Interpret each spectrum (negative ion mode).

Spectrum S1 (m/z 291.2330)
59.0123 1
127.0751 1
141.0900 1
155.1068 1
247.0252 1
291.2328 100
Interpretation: Composition C19H31O2-; not identified further. CE 27.5.

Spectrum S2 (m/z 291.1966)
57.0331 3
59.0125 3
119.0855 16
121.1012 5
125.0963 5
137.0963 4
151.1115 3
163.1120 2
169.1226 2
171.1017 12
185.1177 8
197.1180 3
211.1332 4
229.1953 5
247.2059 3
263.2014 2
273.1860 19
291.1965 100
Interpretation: Assigned ions: 273.1860 C18H25O2-, 263.2014 C17H27O2-, 197.1180 C11H17O3-, 185.1177 C10H17O3-. Composition C18H27O3-; not identified further. CE 27.5.

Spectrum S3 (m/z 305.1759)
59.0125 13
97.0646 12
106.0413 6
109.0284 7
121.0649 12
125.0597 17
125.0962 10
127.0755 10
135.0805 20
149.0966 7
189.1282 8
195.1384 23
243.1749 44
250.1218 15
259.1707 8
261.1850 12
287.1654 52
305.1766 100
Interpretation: Precursor loses H2O to 287.1654, CH2O2 to 259.1707. Small ions: 106.0413 C5H4N3-. CE 27.5.

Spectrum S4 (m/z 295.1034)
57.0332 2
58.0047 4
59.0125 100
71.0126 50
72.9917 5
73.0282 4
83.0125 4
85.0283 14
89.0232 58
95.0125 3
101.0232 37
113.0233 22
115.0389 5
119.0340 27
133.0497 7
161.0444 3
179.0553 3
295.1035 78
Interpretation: Tentative composition C11H19O9-. The call may need more than this one scan. CE 27.5.

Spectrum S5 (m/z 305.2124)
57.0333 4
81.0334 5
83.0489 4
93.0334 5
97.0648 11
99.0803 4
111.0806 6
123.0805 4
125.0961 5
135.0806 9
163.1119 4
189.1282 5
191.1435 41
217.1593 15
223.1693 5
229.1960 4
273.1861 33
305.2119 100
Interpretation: Fragment formulas: 273.1861 C18H25O2-, 217.1593 C15H21O-, 191.1435 C13H19O-, 189.1282 C13H17O-. Likely formula C19H30O3 ([M-H]-, ion C19H29O3-). CE 27.5.

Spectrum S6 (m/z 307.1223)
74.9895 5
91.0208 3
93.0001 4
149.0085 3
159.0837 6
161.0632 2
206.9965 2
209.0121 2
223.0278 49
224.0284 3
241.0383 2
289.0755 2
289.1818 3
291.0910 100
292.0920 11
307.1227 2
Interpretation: Ranked ion formulas (unconfirmed): C16H20ClN2O2- 0.31. CE 27.5.

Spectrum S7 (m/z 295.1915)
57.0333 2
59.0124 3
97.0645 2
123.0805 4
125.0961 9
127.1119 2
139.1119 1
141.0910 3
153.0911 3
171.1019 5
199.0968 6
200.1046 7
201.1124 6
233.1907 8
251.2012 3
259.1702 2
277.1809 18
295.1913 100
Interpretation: Composition C17H27O4-; not identified further. CE 27.5.

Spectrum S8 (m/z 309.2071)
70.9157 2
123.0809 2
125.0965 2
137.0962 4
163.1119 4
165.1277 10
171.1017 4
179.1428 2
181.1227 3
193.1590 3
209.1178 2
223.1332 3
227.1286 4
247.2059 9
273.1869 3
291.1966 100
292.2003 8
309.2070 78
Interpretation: Tentative composition C18H29O4-. The call may need more than this one scan. CE 27.5.

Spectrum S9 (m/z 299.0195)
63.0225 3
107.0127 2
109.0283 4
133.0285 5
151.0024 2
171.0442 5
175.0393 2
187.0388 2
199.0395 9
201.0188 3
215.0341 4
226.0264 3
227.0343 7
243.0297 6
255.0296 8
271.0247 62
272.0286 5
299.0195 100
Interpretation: Precursor loses CO to 271.0247, CO2 to 255.0296. CE 27.5.

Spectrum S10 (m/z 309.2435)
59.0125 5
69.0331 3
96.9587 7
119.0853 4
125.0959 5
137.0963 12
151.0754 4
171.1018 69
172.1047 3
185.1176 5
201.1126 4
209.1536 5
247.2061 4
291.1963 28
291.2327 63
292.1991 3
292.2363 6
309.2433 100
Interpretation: Tentative composition C19H33O3-. The call may need more than this one scan. CE 27.5.

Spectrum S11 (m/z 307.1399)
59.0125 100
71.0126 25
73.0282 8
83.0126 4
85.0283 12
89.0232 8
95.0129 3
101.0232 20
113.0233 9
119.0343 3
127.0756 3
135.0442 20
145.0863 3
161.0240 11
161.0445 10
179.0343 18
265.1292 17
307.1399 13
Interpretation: Tentative composition C13H23O8-. The call may need more than this one scan. CE 27.5.

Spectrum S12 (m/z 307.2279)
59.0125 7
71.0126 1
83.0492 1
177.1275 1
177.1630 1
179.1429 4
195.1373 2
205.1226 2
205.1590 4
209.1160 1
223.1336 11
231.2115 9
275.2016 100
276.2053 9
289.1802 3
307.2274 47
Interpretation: Ranked ion formulas (unconfirmed): C19H31O3- 0.84. The first would be C19H32O3 as [M-H]-. Under C19H31O3-: fragments: 275.2016 C18H27O2-, 231.2115 C17H27-, 223.1336 C13H19O3-. Precursor loses CH4O to 275.2016. CE 27.5.

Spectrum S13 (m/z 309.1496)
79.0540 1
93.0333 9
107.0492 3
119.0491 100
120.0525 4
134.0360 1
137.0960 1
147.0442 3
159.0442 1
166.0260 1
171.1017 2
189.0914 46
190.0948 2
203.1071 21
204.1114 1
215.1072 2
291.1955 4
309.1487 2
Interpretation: Fragment formulas: 203.1071 C13H15O2-, 189.0914 C12H13O2-. Composition C20H21O3-; not identified further. CE 27.5.

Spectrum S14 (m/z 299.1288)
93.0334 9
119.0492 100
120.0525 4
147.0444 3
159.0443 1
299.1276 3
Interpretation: Likely formula C18H20O4 ([M-H]-, ion C18H19O4-). CE 27.5.

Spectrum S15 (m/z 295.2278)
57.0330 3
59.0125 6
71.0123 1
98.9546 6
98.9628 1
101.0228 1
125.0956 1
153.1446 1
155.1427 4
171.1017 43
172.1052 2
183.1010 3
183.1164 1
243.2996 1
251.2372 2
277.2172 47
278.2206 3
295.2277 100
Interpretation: Tentative composition C18H31O3-. The call may need more than this one scan. CE 27.5.

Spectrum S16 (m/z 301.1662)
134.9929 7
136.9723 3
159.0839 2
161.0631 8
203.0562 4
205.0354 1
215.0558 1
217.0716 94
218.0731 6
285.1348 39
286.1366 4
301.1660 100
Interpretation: Ranked ion formulas (unconfirmed): C15H25O6- 0.47. CE 27.5.

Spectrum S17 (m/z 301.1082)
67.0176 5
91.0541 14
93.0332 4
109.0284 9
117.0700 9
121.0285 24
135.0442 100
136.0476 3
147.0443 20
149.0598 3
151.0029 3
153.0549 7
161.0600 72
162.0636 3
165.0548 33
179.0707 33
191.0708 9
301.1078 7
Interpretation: Main product ions: 191.0708 C11H11O3-, 179.0707 C10H11O3-. Tentative composition C17H17O5-. CE 27.5.

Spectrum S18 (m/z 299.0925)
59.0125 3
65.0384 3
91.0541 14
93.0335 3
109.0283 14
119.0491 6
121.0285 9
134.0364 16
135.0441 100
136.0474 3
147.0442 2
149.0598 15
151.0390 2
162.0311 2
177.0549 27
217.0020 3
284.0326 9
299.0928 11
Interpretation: Likely formula C17H16O5 ([M-H]-, ion C17H15O5-). CE 27.5.

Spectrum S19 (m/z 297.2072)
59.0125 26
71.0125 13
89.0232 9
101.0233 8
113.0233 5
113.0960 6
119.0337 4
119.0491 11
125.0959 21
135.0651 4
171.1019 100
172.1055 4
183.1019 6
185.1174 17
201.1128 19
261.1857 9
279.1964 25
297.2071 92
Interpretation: Fragment formulas: 279.1964 C17H27O3-, 261.1857 C17H25O2-, 201.1128 C10H17O4-. Tentative composition C17H29O4-. CE 27.5.

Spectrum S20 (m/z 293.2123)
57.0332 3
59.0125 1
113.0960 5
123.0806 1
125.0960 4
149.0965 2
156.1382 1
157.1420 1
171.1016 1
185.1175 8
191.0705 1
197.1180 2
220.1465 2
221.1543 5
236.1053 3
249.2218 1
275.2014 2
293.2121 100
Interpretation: Tentative composition C18H29O3-. The call may need more than this one scan. CE 27.5.

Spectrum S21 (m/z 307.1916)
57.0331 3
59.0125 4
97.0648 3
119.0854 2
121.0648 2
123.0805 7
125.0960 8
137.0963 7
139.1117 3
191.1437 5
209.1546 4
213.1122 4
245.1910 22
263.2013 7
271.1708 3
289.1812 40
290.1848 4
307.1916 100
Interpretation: Ranked ion formulas (unconfirmed): C18H27O4- 0.90. Under C18H27O4-: assigned ions: 289.1812 C18H25O3-, 263.2013 C17H27O2-, 245.1910 C17H25O-, 191.1437 C13H19O-. Precursor loses H2O to 289.1812, CO2 to 263.2013. CE 27.5.

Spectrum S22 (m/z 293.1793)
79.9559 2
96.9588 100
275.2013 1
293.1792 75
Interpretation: Likely formula C14H30O4S ([M-H]-, ion C14H29O4S-). CE 27.5.

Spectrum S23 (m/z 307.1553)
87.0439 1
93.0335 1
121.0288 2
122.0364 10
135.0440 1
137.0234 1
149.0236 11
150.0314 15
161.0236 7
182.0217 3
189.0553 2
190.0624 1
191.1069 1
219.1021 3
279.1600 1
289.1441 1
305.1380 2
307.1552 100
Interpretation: Fragment formulas: 279.1600 C16H23O4-, 219.1021 C13H15O3-, 189.0553 C11H9O3-, 121.0288 C7H5O2-. Likely formula C17H24O5 ([M-H]-, ion C17H23O5-). CE 27.5.

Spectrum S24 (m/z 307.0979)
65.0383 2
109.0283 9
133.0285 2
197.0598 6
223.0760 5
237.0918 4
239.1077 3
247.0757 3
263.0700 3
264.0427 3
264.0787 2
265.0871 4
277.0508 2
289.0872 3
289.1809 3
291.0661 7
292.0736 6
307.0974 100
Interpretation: Main product ions: 291.0661 C18H11O4-, 265.0871 C17H13O3-, 237.0918 C16H13O2-, 223.0760 C15H11O2-. Composition C19H15O4-; not identified further. CE 27.5.

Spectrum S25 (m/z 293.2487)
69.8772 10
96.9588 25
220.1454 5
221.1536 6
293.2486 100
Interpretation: Composition C19H33O2-; not identified further. CE 27.5.

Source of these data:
Study organism: Morus alba
Instrument: Q Exactive
Data set: Reference metabolome of Morus alba, several tissues, redundant spectra removed
